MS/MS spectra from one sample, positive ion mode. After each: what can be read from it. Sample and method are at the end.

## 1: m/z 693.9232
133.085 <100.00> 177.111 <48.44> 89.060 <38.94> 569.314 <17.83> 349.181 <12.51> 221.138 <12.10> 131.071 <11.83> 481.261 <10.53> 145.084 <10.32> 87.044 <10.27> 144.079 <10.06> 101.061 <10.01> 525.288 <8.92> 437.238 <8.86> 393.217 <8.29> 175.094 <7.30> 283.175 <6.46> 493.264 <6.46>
Low-mass fragments fit 101.061 C5H9O2+, 89.060 C4H9O2+, 87.044 C4H7O2+. Commonly read as 89.060 (polyethylene glycol unit), though other structures fit. No formula scored well. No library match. It comes off at 4.6 min.

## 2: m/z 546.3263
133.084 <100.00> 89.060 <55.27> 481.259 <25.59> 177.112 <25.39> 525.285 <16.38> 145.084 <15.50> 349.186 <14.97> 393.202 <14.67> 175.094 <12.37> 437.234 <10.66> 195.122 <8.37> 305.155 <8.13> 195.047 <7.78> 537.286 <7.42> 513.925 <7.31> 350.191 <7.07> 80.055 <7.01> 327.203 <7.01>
Low-mass fragments fit 89.060 C4H9O2+. Commonly read as 89.060 (polyethylene glycol unit), though other structures fit. No formula scored well. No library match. It comes off at 4.6 min.

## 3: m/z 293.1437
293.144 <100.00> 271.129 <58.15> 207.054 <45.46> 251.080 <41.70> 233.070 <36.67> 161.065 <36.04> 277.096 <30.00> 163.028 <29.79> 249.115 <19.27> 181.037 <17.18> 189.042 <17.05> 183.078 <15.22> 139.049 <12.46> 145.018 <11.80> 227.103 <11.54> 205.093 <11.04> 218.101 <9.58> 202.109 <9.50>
Likely calcium adduct ion: CaC15H25O3+. Estimated probability 0.55. It comes off at 3.8 min.

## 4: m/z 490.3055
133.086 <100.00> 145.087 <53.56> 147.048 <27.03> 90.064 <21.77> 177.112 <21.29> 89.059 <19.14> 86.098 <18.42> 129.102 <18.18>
Low-mass fragments fit 145.087 C7H13O3+, 89.059 C4H9O2+, 86.098 C5H12N+. Commonly read as 89.059 (polyethylene glycol unit), 86.098 (leucine or isoleucine immonium), though other structures fit. No formula scored well. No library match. It comes off at 3.8 min.

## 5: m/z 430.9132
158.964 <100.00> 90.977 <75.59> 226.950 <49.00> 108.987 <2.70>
Likely inorganic or metal-containing ion. Estimated probability 0.80. It comes off at 0.2 min.

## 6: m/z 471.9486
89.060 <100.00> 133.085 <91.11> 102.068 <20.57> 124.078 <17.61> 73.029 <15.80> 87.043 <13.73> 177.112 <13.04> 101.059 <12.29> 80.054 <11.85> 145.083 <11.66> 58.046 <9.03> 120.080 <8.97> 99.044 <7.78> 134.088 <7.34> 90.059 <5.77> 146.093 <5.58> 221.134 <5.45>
Low-mass fragments fit 89.060 C4H9O2+, 73.029 C3H5O2+. Commonly read as 89.060 (polyethylene glycol unit), though other structures fit. No formula scored well. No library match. It comes off at 4.6 min.

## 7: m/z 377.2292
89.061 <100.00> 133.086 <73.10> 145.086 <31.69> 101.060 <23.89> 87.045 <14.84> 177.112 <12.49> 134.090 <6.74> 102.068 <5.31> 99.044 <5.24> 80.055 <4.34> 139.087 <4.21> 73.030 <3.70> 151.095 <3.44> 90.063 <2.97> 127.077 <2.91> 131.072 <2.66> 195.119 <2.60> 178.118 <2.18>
Low-mass fragments fit 101.060 C5H9O2+, 89.061 C4H9O2+. Commonly read as 89.061 (polyethylene glycol unit), though other structures fit. Formula candidates: C17H33N2O7+, score 0.12. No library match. It comes off at 4.0 min.

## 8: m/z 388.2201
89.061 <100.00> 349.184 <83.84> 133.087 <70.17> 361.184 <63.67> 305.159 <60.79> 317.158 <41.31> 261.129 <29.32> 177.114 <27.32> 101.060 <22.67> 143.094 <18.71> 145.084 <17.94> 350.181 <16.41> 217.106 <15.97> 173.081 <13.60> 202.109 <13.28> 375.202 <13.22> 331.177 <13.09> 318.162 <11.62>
Low-mass fragments fit 89.061 C4H9O2+. Commonly read as 89.061 (polyethylene glycol unit), though other structures fit. No formula scored well. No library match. It comes off at 4.0 min.

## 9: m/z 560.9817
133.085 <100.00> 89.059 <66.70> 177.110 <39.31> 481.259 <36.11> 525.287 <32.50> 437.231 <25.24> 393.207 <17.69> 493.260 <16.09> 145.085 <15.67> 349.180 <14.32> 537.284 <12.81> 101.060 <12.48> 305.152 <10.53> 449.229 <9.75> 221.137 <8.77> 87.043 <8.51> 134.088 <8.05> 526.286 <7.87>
Low-mass fragments fit 89.059 C4H9O2+, 87.043 C4H7O2+. Commonly read as 89.059 (polyethylene glycol unit), though other structures fit. No formula scored well. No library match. It comes off at 4.6 min.

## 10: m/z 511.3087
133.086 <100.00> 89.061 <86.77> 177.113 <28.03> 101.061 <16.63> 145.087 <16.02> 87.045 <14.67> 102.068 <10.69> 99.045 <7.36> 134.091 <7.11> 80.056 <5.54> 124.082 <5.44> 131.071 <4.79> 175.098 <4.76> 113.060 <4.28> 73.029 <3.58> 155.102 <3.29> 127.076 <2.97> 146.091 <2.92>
Low-mass fragments fit 145.087 C7H13O3+, 101.061 C5H9O2+, 99.045 C5H7O2+, 89.061 C4H9O2+, 87.045 C4H7O2+. Commonly read as 89.061 (polyethylene glycol unit), though other structures fit. Formula candidates: C24H47O11+, score 0.14. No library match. It comes off at 4.6 min.

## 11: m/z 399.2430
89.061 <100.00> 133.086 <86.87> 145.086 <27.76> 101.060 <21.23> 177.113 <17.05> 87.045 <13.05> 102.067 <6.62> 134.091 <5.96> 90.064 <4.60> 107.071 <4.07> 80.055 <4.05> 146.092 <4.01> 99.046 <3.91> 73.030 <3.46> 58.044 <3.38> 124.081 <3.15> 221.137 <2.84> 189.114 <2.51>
Low-mass fragments fit 101.060 C5H9O2+, 89.061 C4H9O2+. Commonly read as 89.061 (polyethylene glycol unit), though other structures fit. No formula scored well. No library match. It comes off at 4.0 min.

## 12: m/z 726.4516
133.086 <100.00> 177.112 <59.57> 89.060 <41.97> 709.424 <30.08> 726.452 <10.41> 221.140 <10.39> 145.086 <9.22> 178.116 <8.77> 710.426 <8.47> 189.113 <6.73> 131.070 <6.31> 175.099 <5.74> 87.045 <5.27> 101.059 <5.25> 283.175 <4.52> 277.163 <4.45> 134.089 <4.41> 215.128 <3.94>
C31H68NO17+; most likely C31H64O17 as [M+NH4]+. No structure assigned. Estimated probability 0.80. It comes off at 3.9 min.
Ranked candidates for C31H64O17 [M+NH4]+: 10% OCCOCCOCCOCCOCCOCCOCCOCC(O)COCCOCCOCCOCCOCCOCCOCCO (in silico); 90% none of these
Peak formulas, by exact mass: 87.045: C4H7O2+; 89.060: C4H9O2+; 101.059: C5H9O2+; 131.070: C6H11O3+; 145.086: C7H13O3+; 189.113: C9H17O4+; 221.140: C13H19NO2+•; 277.163: C13H25O6+; 283.175: C12H27O7+; 709.424: C31H65O17+ (NH3 lost); 726.452: C31H68NO17+ (precursor)

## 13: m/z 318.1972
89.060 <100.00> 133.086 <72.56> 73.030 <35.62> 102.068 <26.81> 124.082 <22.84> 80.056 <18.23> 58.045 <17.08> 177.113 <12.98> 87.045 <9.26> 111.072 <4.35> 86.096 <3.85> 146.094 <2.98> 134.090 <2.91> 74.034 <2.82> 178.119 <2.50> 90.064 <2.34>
Low-mass fragments fit 89.060 C4H9O2+, 87.045 C4H7O2+. Commonly read as 89.060 (polyethylene glycol unit), though other structures fit. No formula scored well. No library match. It comes off at 4.0 min.

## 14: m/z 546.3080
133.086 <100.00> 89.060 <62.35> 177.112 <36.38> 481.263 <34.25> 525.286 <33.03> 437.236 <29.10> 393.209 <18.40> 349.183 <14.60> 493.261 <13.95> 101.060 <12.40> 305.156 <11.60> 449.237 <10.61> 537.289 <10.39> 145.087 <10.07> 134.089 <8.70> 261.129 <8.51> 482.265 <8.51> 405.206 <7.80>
Low-mass fragments fit 145.087 C7H13O3+, 89.060 C4H9O2+. Commonly read as 89.060 (polyethylene glycol unit), though other structures fit. No formula scored well. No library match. It comes off at 4.6 min.

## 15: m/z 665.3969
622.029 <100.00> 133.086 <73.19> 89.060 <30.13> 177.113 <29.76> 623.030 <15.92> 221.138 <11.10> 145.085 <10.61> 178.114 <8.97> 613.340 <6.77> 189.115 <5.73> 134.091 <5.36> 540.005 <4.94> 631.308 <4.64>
Tentative composition C29H61O16+. This ion alone may not settle the call. Estimated probability 0.79. It comes off at 3.9 min.
Peak formulas, by exact mass: 89.060: C4H9O2+; 221.138: C10H21O5+; 613.340: C28H53O14+ (CH8O2 lost)

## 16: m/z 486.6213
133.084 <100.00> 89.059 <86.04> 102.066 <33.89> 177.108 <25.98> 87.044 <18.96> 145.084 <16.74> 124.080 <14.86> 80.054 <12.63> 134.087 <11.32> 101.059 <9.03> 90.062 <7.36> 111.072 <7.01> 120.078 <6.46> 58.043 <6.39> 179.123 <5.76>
Low-mass fragments fit 102.066 C3H8N3O+, 89.059 C4H9O2+, 87.044 C4H7O2+. Commonly read as 89.059 (polyethylene glycol unit), though other structures fit. No formula scored well. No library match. It comes off at 4.7 min.

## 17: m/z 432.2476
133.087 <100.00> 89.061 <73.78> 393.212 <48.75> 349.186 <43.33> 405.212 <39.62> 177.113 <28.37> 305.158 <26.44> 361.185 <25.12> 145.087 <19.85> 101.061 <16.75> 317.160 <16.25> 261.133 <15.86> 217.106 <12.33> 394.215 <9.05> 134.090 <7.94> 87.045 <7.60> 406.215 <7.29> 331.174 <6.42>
Low-mass fragments fit 145.087 C7H13O3+, 101.061 C5H9O2+, 89.061 C4H9O2+, 87.045 C4H7O2+. Commonly read as 89.061 (polyethylene glycol unit), though other structures fit. No formula scored well. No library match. It comes off at 4.1 min.

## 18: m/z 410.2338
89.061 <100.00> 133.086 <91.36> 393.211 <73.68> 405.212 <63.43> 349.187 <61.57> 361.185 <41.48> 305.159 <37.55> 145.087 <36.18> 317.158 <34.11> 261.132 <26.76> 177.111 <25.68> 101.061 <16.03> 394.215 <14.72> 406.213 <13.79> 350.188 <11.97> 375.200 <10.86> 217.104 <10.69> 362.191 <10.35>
Low-mass fragments fit 101.061 C5H9O2+, 89.061 C4H9O2+. Commonly read as 89.061 (polyethylene glycol unit), though other structures fit. No formula scored well. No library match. It comes off at 4.1 min.

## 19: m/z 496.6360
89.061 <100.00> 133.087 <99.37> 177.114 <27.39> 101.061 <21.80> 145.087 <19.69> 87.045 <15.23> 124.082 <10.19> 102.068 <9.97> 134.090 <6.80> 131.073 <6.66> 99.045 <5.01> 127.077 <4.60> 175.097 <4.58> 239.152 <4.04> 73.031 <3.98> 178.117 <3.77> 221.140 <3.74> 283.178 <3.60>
Low-mass fragments fit 145.087 C7H13O3+. No formula scored well. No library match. It comes off at 4.5 min.

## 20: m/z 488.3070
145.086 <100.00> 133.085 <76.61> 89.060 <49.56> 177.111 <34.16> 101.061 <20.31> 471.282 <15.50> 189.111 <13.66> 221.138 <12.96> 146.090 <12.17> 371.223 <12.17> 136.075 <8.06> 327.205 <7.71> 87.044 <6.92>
[M+NH4]+ of C21H42O11; best candidate, uncertain: CCOC(=O)CCOCCOCCOCCOCCOCCOCCOCCOCCO. Estimated probability 0.64. It comes off at 3.8 min.
Ranked candidates for C21H42O11 [M+NH4]+: 64% CCOC(=O)CCOCCOCCOCCOCCOCCOCCOCCOCCO; 36% none of these
Peak formulas, by exact mass: 87.044: C4H7O2+; 89.060: C4H9O2+; 145.086: C7H13O3+; 189.111: C9H17O4+; 221.138: C10H21O5+; 471.282: C21H43O11+ (NH3 lost)

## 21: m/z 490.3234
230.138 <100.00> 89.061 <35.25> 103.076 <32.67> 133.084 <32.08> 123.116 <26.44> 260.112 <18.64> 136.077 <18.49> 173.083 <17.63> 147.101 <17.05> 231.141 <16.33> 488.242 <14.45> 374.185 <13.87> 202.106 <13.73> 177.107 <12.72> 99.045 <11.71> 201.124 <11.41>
Tentative composition C21H48NO11+. Estimated probability 0.77. It comes off at 3.9 min.
Peak formulas, by exact mass: 99.045: C5H7O2+; 103.076: C5H11O2+; 147.101: C7H15O3+; 173.083: C11H11NO+•; 230.138: C11H20NO4+; 260.112: C11H18NO6+

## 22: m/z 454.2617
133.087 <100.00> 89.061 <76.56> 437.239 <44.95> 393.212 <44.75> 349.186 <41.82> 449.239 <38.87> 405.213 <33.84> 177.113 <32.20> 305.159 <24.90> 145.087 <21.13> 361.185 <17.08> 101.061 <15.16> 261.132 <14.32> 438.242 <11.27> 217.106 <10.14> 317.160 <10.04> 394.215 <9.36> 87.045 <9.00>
Low-mass fragments fit 145.087 C7H13O3+, 101.061 C5H9O2+, 87.045 C4H7O2+. No formula scored well. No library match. It comes off at 4.2 min.

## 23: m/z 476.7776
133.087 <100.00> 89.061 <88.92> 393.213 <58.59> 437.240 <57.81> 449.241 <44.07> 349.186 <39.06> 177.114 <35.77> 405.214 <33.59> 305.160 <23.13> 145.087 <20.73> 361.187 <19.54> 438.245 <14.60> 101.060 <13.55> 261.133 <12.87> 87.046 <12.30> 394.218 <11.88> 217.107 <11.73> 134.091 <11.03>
Low-mass fragments fit 145.087 C7H13O3+, 101.060 C5H9O2+. No formula scored well. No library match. It comes off at 4.2 min.

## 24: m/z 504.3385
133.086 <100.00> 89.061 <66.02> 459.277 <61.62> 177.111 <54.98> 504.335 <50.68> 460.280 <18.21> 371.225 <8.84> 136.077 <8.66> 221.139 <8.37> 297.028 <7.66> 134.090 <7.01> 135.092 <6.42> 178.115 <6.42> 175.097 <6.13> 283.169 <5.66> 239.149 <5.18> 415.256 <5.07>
Low-mass fragments fit 136.077 C8H10NO+, 89.061 C4H9O2+. Commonly read as 89.061 (polyethylene glycol unit), though other structures fit. No formula scored well. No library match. It comes off at 3.6 min.

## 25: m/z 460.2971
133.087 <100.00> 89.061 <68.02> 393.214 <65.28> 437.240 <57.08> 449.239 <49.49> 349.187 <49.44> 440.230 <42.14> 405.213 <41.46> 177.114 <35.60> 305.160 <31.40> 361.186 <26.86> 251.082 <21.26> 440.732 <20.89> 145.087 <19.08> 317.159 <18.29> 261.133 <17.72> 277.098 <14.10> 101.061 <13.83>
Low-mass fragments fit 145.087 C7H13O3+. No formula scored well. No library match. It comes off at 4.2 min.

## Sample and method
Source given for the study: food metagenome
Acquired on: maXis
Extract: ethanol
Method: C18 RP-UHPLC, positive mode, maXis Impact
Title: GFOP - Food - Plate8 normalLQ
Keywords: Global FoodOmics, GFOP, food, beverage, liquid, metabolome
